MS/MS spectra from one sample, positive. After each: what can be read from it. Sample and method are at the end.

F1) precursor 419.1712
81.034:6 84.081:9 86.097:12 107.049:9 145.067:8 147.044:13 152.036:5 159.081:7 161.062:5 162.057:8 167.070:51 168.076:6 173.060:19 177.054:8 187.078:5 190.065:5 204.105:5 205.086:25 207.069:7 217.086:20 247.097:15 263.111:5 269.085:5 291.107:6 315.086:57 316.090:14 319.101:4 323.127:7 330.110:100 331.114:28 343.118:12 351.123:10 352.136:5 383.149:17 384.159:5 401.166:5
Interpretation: Losses from the precursor: 2 H2O to 383.149. Low-mass fragments fit 86.097 C5H12N+, 84.081 C5H10N+, 81.034 C5H5O+. No formula scored well. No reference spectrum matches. It comes off at 2.7 min.

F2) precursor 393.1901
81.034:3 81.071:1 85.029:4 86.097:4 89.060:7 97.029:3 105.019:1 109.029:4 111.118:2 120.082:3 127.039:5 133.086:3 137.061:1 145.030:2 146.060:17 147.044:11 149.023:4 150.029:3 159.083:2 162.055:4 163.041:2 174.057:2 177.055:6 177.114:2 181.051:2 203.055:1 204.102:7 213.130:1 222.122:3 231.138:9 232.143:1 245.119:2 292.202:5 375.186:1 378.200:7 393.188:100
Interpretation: Losses from the precursor: C6H10O5 to 231.138. Low-mass fragments fit 105.019 C3H5O4+, 97.029 C5H5O2+, 89.060 C4H9O2+, 86.097 C5H12N+, 85.029 C4H5O2+, 81.071 C6H9+, 81.034 C5H5O+. Commonly read as 89.060 (polyethylene glycol unit), 86.097 (leucine or isoleucine immonium), though other structures fit. No formula scored well. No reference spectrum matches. It comes off at 2.7 min.

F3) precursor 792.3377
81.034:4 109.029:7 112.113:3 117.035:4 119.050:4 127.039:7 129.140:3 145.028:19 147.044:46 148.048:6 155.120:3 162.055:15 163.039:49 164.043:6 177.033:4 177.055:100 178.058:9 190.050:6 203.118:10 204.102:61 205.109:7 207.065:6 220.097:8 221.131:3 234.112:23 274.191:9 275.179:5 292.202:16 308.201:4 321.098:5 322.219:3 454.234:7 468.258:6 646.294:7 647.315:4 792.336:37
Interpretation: Likely formula C41H49N3O13 ([M+H]+, ion C41H50N3O13+). Estimated probability 0.80. It comes off at 2.7 min.
Assigned peaks: 109.029 C6H5O2+ | 127.039 C6H7O3+ | 145.028 C9H5O2+ | 147.044 C9H7O2+ | 162.055 C9H8NO2+ | 163.039 C9H7O3+ | 177.055 C10H9O3+ | 190.050 C10H8NO3+ | 203.118 C12H15N2O+ | 204.102 C12H14NO2+ | 207.065 C11H11O4+ | 220.097 C12H14NO3+ | 234.112 C13H16NO3+ | 274.191 C16H24N3O+ | 275.179 C21H23+ | 292.202 C16H26N3O2+ | 308.201 C21H26NO+ | 321.098 C16H17O7+ | 454.234 C25H32N3O5+ | 792.336 C41H50N3O13+ (precursor)

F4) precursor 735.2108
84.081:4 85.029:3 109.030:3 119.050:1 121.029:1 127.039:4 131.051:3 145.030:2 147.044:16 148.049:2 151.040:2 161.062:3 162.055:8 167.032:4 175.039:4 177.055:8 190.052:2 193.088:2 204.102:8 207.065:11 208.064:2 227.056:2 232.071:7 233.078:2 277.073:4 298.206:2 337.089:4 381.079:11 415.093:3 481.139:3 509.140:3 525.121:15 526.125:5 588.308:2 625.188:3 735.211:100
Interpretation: Low-mass fragments fit 85.029 C4H5O2+, 84.081 C5H10N+. Commonly read as 84.081 (lysine or pipecolate immonium), though other structures fit. No formula scored well. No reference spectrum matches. It comes off at 2.7 min.

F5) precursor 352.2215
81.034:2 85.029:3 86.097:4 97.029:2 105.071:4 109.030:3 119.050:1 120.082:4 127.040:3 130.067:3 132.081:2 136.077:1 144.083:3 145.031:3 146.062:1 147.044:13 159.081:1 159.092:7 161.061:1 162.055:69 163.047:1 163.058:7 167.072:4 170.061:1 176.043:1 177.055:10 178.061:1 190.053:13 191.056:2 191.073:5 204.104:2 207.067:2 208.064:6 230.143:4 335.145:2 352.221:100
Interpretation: Low-mass fragments fit 105.071 C8H9+, 86.097 C5H12N+. No formula scored well. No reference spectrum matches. It comes off at 2.7 min.

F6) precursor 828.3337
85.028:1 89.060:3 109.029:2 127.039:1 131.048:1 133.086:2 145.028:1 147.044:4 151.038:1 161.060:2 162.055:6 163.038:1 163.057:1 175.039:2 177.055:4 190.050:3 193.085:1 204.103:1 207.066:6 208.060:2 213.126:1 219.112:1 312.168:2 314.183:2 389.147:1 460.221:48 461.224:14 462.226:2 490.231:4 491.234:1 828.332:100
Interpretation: Likely formula C42H51N3O13 ([M+Na]+, ion C42H51N3NaO13+). This ion alone may not settle the call. Estimated probability 0.84. It comes off at 2.7 min.
Assigned peaks: 89.060 C4H9O2+ | 147.044 C9H7O2+ | 162.055 C9H8NO2+ | 177.055 C10H9O3+ | 190.050 C10H8NO3+ | 207.066 C11H11O4+ | 828.332 C42H51N3NaO13+ (precursor)

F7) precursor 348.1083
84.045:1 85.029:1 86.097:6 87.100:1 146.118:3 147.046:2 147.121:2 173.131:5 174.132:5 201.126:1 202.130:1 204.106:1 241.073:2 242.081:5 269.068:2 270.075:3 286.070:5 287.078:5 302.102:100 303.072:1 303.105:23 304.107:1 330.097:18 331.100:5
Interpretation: Composition C17H18NO7+; not identified further. A better scan would help confirm this. Estimated probability 0.95. It comes off at 2.7 min.
Assigned peaks: 86.097 C5H12N+ | 242.081 C14H12NO3+ | 286.070 C15H12NO5+ (C2H6O2 lost) | 302.102 C16H16NO5+ (CH2O2 lost) | 330.097 C17H16NO6+ (H2O lost)

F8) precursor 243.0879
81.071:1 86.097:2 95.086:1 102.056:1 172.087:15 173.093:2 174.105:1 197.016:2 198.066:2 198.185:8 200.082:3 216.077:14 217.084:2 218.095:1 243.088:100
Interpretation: Likely lumichrome, Cc1cc2nc3[nH]c(=O)[nH]c(=O)c3nc2cc1C (C12H10N4O2, [M+H]+). Estimated probability 0.89. It comes off at 2.7 min.
Assigned peaks: 172.087 C10H10N3+ (C2HNO2 lost) | 198.066 C11H8N3O+ (CH3NO lost) | 200.082 C11H10N3O+ (HNCO lost) | 216.077 C11H10N3O2+ (HCN lost) | 217.084 C11H11N3O2+• | 243.088 C12H11N4O2+ (precursor)
Possible structures for C12H10N4O2 [M+H]+ (probability): lumichrome, Cc1cc2nc3[nH]c(=O)[nH]c(=O)c3nc2cc1C 0.89 | none of these 0.11

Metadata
Sample origin: Zea mays
Instrument: Q-Exactive
Preparation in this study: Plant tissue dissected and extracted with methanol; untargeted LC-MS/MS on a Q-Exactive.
Extract: methanol
Material: corn plant tissue
Treatment: untreated control
Dataset: Corn-Bacillus Interaction V
